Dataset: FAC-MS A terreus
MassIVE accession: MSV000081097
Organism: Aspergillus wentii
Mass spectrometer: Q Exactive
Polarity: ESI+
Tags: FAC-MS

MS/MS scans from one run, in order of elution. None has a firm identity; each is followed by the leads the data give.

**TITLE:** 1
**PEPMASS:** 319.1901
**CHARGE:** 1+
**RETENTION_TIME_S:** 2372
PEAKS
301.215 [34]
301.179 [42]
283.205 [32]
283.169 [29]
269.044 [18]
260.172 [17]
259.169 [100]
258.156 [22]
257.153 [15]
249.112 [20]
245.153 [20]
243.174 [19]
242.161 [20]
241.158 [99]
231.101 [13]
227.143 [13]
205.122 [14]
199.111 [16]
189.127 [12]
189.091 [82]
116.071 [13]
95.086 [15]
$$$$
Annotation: Small ions: 116.071 C5H10NO2+, 95.086 C7H11+.

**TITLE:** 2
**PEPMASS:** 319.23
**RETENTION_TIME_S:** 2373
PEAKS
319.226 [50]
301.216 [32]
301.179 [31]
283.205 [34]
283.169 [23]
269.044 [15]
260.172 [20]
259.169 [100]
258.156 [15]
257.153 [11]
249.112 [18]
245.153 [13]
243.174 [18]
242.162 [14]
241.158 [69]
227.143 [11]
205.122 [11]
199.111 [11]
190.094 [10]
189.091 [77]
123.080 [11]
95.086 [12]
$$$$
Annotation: Likely calcium adduct ion: CaC17H36ONa+.

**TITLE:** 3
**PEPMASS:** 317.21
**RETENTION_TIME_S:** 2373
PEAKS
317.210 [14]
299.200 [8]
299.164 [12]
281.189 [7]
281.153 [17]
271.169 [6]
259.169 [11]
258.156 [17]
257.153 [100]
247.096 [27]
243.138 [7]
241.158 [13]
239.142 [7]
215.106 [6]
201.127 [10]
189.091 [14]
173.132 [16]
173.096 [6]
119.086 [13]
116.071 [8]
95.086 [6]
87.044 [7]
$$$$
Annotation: Small ions: 173.132 C13H17+, 119.086 C9H11+, 116.071 C5H10NO2+.

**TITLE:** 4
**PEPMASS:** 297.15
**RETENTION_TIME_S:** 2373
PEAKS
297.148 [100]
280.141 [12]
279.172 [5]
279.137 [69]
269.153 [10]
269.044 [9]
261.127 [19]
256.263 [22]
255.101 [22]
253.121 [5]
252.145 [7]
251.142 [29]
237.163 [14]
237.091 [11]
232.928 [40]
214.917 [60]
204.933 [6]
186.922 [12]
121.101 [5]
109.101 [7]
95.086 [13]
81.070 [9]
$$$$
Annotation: Small ions: 109.101 C8H13+, 95.086 C7H11+.

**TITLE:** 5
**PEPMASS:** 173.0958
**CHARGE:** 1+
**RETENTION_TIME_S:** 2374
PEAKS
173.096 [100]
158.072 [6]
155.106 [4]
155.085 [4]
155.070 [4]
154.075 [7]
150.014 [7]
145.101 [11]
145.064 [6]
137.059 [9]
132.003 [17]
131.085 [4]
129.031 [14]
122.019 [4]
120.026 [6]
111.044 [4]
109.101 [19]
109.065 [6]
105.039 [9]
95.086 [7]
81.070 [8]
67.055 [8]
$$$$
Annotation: Small ions: 145.101 C11H13+, 109.101 C8H13+, 95.086 C7H11+.

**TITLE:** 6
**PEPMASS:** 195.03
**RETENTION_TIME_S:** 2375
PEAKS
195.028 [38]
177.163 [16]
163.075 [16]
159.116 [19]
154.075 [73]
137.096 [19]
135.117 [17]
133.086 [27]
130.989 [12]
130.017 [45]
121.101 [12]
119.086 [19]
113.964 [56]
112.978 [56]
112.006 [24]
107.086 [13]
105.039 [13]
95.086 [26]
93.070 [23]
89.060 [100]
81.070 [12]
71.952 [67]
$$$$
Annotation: Unassigned.

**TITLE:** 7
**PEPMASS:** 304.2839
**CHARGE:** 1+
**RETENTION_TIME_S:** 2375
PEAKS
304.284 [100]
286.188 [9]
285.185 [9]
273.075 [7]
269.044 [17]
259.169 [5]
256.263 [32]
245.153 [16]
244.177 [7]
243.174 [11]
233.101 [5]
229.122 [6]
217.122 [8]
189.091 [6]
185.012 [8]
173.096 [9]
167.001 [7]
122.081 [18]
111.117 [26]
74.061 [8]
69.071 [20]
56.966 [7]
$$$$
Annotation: Small ions: 122.081 C4H12NO3+.

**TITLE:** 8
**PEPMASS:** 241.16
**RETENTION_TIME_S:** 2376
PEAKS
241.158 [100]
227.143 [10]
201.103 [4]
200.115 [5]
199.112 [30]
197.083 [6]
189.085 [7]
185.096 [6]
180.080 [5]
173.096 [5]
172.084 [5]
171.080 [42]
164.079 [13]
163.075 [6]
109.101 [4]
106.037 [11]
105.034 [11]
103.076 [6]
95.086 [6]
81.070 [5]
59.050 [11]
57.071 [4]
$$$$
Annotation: Small ions: 109.101 C8H13+, 95.086 C7H11+.

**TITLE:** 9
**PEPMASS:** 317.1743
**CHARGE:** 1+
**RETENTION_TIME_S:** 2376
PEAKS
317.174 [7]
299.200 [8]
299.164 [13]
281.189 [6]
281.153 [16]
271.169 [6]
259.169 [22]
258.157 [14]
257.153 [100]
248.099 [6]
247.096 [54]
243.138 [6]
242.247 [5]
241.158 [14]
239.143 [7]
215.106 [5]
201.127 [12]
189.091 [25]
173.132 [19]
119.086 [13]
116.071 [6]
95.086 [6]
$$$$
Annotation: Likely calcium adduct ion: CaC11H30N2O4Na+.

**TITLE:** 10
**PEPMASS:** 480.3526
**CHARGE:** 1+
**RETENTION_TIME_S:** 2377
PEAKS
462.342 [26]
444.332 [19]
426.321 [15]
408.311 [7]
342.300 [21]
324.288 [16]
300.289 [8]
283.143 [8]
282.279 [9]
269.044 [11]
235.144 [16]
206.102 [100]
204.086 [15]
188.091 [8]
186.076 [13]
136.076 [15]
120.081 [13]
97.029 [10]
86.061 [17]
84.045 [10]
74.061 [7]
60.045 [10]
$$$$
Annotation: Small ions: 136.076 C8H10NO+, 120.081 C8H10N+, 97.029 C5H5O2+.

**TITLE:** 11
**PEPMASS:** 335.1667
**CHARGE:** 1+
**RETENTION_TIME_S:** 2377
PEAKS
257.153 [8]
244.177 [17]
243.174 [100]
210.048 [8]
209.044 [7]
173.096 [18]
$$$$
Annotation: Not annotated.

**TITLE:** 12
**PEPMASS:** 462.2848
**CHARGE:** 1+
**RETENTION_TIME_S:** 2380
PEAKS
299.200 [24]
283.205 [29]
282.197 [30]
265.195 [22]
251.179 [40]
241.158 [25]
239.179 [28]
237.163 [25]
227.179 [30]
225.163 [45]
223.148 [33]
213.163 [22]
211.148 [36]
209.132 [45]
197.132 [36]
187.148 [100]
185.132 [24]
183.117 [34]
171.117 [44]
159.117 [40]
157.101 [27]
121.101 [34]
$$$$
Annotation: Small ions: 171.117 C13H15+, 159.117 C12H15+, 157.101 C12H13+.

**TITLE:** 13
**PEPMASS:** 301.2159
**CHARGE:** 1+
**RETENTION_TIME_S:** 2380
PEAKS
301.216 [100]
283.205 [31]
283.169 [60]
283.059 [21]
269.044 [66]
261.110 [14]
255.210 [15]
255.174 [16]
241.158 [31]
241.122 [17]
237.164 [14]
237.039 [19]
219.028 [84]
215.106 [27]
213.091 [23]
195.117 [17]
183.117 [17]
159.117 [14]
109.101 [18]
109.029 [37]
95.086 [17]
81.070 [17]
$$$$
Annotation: Small ions: 109.101 C8H13+, 109.029 C6H5O2+, 95.086 C7H11+.

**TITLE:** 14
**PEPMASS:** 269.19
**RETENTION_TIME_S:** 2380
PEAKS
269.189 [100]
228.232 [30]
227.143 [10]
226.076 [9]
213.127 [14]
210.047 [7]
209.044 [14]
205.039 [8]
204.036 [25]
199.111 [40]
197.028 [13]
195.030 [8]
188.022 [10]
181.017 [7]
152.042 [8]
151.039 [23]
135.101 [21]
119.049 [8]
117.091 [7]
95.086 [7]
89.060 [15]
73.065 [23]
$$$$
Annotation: The ion at 135.101 would be the monomer if this is a proton-bound dimer. Small ions: 135.101 C6H15O3+, 95.086 C7H11+.

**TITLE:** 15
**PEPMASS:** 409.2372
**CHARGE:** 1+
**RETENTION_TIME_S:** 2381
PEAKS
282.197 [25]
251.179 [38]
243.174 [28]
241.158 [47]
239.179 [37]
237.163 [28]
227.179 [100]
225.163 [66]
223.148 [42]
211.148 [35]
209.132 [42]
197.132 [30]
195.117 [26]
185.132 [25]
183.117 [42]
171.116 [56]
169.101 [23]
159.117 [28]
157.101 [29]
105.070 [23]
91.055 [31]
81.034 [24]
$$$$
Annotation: Small ions: 171.116 C13H15+, 157.101 C12H13+, 91.055 C7H7+.

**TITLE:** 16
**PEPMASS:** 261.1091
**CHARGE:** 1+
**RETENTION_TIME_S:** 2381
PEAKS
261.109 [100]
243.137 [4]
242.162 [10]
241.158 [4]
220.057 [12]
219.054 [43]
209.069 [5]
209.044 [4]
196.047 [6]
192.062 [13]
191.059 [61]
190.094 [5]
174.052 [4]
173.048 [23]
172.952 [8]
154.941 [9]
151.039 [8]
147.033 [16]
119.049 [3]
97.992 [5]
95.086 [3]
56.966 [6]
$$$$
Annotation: Likely calcium adduct ion: CaC10H23NO2S+.

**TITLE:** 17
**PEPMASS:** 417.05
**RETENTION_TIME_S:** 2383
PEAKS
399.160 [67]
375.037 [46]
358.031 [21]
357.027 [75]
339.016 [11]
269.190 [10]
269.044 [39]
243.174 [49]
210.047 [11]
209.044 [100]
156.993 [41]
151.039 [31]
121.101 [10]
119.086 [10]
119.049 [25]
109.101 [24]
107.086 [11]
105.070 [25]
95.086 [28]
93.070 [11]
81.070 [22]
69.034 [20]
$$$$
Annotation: Small ions: 109.101 C8H13+, 105.070 C8H9+, 95.086 C7H11+.

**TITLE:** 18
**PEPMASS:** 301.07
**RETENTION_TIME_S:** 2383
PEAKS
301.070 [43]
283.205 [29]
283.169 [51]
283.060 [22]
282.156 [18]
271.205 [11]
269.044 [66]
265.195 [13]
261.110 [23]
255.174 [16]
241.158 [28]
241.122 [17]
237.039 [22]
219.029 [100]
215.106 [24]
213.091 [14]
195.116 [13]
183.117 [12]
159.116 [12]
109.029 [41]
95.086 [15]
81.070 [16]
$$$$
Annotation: Small ions: 109.029 C6H5O2+, 95.086 C7H11+.

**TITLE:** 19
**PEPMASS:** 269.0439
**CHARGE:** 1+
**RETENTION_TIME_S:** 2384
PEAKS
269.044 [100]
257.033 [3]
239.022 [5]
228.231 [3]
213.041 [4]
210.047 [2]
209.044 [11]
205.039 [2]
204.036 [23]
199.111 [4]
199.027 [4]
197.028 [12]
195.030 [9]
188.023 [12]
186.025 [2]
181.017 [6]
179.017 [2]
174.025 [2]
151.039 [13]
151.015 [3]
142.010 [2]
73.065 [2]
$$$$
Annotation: Unknown.

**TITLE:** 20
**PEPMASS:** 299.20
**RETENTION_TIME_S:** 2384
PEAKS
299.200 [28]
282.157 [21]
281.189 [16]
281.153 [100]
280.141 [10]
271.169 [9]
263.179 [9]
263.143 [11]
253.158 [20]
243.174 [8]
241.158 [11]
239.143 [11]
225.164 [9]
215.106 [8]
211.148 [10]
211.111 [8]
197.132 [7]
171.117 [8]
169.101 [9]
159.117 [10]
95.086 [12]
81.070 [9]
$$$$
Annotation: Small ions: 169.101 C13H13+, 159.117 C12H15+, 95.086 C7H11+.

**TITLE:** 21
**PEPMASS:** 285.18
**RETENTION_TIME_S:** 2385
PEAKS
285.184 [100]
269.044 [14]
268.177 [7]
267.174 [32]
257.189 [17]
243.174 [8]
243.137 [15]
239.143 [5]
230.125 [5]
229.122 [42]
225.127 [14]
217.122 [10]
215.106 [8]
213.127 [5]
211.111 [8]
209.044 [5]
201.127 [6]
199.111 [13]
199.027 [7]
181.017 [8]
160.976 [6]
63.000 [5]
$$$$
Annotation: Unassigned.

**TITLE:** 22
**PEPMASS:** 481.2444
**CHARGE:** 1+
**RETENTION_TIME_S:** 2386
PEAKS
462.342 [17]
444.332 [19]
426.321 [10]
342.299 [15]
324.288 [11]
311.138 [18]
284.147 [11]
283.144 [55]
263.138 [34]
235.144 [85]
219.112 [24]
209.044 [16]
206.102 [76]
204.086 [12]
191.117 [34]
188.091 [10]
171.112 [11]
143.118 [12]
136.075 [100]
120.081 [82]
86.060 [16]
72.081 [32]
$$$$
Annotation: Small ions: 143.118 C7H15N2O+, 136.075 C8H10NO+, 120.081 C8H10N+.
